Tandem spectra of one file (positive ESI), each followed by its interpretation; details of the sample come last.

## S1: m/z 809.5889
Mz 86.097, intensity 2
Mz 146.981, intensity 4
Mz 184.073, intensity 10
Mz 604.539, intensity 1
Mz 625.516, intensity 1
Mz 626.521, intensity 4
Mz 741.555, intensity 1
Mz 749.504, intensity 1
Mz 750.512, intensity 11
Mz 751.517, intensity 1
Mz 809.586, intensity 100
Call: Neutral losses: C3H9N to 750.512. Small ions: 86.097 C5H12N+.

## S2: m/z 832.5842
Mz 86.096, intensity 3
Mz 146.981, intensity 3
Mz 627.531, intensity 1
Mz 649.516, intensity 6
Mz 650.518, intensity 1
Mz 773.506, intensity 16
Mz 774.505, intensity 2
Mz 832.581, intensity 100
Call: Small ions: 86.096 C5H12N+. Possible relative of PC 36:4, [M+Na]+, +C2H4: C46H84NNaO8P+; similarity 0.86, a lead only.

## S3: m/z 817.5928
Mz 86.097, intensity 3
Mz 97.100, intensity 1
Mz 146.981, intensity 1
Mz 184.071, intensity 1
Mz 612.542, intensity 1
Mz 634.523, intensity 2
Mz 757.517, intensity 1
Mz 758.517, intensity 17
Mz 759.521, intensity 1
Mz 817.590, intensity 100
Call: Neutral losses: C3H9N to 758.517. Small ions: 86.097 C5H12N+.

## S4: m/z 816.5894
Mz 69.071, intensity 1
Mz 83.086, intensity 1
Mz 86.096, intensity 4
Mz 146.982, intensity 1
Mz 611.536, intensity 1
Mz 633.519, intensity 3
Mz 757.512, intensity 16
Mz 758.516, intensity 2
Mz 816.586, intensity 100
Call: Likely formula C46H84NO7P ([M+Na]+, ion C46H84NNaO7P+). Class: Glycerophospholipids. Estimated probability 0.85.
Annotated peaks: 86.096: C5H12N+; 146.982: C2H5NaO4P+; 757.512: C43H75NaO7P+ loss of C3H9N; 816.586: C46H84NNaO7P+ precursor

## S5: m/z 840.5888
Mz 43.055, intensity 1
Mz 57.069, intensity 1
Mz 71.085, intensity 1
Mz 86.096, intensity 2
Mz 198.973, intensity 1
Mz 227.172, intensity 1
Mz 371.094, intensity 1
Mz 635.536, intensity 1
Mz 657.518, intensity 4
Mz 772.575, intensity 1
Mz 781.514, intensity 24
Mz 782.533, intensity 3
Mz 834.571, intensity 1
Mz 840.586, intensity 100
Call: Ion formula probably C48H84NNaO7P+. Estimated probability 0.51.
Annotated peaks: 57.069: C4H9+; 71.085: C5H11+; 86.096: C5H12N+; 781.514: C45H75NaO7P+ loss of C3H9N; 840.586: C48H84NNaO7P+ precursor

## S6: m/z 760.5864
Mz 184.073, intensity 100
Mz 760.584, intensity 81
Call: Likely formula C42H82NO8P ([M+H]+, ion C42H83NO8P+). Estimated probability 0.90.
Annotated peaks: 184.073: C5H15NO4P+; 760.584: C42H83NO8P+ precursor

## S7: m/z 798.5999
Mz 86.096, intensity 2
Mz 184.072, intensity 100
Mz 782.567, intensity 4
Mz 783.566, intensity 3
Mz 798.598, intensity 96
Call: Ion formula probably C45H85NO8P+. Estimated probability 0.89.
Annotated peaks: 184.072: C5H15NO4P+; 798.598: C45H85NO8P+ precursor

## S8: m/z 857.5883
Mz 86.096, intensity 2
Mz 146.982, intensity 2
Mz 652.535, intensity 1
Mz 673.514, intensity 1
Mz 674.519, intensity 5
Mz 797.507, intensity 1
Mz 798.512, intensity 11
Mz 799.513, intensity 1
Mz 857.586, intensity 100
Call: Neutral losses: C3H9N to 798.512. Small ions: 86.096 C5H12N+.

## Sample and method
Organism: Homo sapiens
Acquired on: 6545 Q-TOF LC/MS
Project: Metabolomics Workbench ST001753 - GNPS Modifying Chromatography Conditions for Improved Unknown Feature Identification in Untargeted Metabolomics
